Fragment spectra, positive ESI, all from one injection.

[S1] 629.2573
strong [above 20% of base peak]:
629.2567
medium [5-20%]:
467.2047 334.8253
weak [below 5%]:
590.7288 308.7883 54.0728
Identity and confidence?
Ion formula C31H42NaO12+; adduct and structure open. It comes off at 6.6 min.

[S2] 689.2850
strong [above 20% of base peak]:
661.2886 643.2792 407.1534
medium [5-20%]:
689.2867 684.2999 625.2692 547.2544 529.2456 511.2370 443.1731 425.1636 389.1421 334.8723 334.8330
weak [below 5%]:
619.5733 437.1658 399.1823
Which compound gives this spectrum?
Losses from the precursor: CO to 661.2886, CH2O2 to 643.2792. Formula candidates: C41H41N2O8+ 0.30; C32H49O14S+ 0.10. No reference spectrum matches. It comes off at 6.6 min.

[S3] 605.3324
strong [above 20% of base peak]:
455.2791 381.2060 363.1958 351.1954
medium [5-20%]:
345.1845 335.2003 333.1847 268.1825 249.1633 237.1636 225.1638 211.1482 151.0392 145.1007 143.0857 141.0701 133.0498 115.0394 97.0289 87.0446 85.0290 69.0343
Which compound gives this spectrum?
Ion formula probably C33H49O10+. Estimated probability 0.65. It comes off at 6.6 min.
Peaks:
- 455.2791: C28H39O5+ (loss of C5H10O5)
- 381.2060: C24H29O4+
- 351.1954: C23H27O3+
- 335.2003: C23H27O2+
- 249.1633: C19H21+
- 237.1636: C18H21+
- 225.1638: C17H21+
- 211.1482: C16H19+
- 151.0392: C8H7O3+
- 145.1007: C11H13+
- 143.0857: C11H11+
- 141.0701: C11H9+
- 133.0498: C5H9O4+
- 115.0394: C5H7O3+
- 97.0289: C5H5O2+
- 87.0446: C4H7O2+
- 85.0290: C4H5O2+
- 69.0343: C4H5O+

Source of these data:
Organism or sample type: Gaultheria procumbens
Instrument: Orbitrap Fusion
Sample: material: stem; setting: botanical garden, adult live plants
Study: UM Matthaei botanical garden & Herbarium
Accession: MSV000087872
